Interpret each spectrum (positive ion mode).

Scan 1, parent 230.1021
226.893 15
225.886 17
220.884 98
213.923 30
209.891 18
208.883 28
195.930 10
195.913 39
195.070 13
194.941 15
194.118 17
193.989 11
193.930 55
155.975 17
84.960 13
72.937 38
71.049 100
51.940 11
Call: Ion formula probably C10H16NO5+. Some main peaks are unassigned, so the spectrum may be mixed.

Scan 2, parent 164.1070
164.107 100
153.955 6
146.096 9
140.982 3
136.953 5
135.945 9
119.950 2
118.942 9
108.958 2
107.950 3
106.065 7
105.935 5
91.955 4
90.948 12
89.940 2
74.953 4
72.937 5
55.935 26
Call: Reads as inorganic or metal-containing ion.

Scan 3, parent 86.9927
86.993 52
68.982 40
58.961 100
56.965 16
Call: Reads as inorganic or metal-containing ion.

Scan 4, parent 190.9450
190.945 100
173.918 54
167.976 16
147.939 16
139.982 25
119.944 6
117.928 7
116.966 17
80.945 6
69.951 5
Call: Likely 5-Bromouracil, O=c1[nH]cc(Br)c(=O)[nH]1 (C4H3BrN2O2, [M+H]+). Likely class: Diazines.
Possible structures for C4H3BrN2O2 [M+H]+ (probability): 5-Bromouracil, O=c1[nH]cc(Br)c(=O)[nH]1, p=0.78 | 5-bromo-1,2-dihydropyridazine-3,4-dione, O=c1[nH][nH]cc(Br)c1=O, p=0.03 | something else, p=0.19
Fragment ions: 117.928 = C2HBrN+ | 119.944 = C2H3BrN+ | 147.939 = C3H3BrNO+ | 173.918 = C4HBrNO2+ | 190.945 = C4H4BrN2O2+ precursor

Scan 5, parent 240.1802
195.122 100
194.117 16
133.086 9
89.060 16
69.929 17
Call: Tentatively 3,6,9,12-Tetraoxatetradecan-1-ol, CCOCCOCCOCCOCCO (C10H22O5, [M+NH4]+). Likely class: Organooxygen compounds.
Possible structures for C10H22O5 [M+NH4]+ (probability): 3,6,9,12-Tetraoxatetradecan-1-ol, CCOCCOCCOCCOCCO, p=0.59 | something else, p=0.41
Fragment ions: 89.060 = C4H9O2+ | 195.122 = C8H19O5+

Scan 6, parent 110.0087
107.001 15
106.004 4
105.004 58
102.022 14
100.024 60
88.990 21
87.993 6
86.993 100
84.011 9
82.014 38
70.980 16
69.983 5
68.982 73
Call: Likely magnesium adduct ion: MgC3H4NO2+.

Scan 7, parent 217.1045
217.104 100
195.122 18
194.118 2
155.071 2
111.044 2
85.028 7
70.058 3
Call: No confident formula. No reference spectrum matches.

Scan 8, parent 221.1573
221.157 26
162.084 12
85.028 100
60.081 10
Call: Precursor loses C3H9N to 162.084. No confident formula. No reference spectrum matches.

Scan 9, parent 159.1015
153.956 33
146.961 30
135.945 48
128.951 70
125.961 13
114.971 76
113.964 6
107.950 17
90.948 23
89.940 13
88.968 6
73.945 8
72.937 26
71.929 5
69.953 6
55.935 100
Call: Reads as inorganic or metal-containing ion.

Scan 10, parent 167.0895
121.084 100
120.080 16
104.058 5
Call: Precursor loses CH2O2 to 121.084. No confident formula. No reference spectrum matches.

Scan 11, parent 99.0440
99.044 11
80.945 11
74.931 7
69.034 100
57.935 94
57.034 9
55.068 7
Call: Composition C5H7O2+; not identified further.

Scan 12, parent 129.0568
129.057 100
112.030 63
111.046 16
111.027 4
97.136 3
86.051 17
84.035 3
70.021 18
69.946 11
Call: Precursor loses NH3 to 112.030, H2O to 111.046, HNCO to 86.051. No confident formula. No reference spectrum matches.

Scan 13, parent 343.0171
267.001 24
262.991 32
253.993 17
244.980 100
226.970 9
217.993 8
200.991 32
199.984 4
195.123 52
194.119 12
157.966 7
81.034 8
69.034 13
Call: Likely iron adduct ion: FeC12H17NO5S+.

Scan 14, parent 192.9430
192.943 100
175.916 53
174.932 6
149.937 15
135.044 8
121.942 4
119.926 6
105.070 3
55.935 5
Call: Reads as inorganic or metal-containing ion.

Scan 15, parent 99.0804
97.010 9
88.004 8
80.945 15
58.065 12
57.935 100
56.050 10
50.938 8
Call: C6H11O+; most likely C6H10O as [M+H]+. No structure assigned.
